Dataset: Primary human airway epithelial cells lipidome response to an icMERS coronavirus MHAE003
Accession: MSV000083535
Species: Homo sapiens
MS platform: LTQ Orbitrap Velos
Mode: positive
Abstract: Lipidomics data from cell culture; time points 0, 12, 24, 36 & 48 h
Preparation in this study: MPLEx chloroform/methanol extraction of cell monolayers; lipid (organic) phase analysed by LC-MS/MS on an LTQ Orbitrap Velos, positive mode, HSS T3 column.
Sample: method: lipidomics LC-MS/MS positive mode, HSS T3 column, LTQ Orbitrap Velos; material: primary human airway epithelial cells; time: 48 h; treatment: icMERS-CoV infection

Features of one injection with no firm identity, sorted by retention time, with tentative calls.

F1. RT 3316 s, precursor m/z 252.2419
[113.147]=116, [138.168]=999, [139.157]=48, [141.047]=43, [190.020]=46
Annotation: Ion formula probably C15H30N3+. A better scan would help confirm this. Much of the strong signal is not assigned to this ion.

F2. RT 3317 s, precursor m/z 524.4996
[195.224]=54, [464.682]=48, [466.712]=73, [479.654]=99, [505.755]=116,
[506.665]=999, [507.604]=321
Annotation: Ion formula probably C33H66NO3+. A better scan would help confirm this.

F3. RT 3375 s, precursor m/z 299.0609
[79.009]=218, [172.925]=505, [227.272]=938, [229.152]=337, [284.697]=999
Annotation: Ion formula probably C11H11F3N2NaO3+. Much of the strong signal is not assigned to this ion.

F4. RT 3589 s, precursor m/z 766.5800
[102.128]=228 <C6H16N+>, [104.107]=315 <C5H14NO+>, [184.073]=189 <C9H12O4+•>, [252.267]=85 <C17H34N+>, [264.268]=999 <C18H34N+>,
[282.279]=111 <C18H36NO+>, [363.285]=106, [377.304]=124 <C24H41O3+>, [389.305]=108 <C25H41O3+>, [403.320]=129 <C26H43O3+>
Annotation: Tentatively the lipid HexCer 38:4;O3 (C44H79NO9, [M+H]+).

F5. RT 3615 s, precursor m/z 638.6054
[283.263]=999 <C18H35O2+>, [311.294]=996 <C20H39O2+>
Annotation: Ion formula probably C40H80NO4+.

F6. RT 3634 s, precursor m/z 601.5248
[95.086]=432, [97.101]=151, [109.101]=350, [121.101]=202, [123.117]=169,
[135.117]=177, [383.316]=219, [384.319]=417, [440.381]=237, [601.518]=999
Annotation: Ion formula probably C35H70NO6+.

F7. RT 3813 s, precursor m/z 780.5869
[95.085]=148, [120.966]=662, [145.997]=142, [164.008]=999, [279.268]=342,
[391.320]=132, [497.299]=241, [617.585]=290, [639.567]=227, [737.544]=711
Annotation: Mass differences fit C2H8NO4P to 639.567. Fragments with one fitting formula: 95.085 C7H11+.

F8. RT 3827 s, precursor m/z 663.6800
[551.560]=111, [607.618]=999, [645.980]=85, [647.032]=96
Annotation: Mass differences fit C4H8 to 607.618. Candidate ion formulas, none certain: C48H87+ (score 0.38, explains 39%).
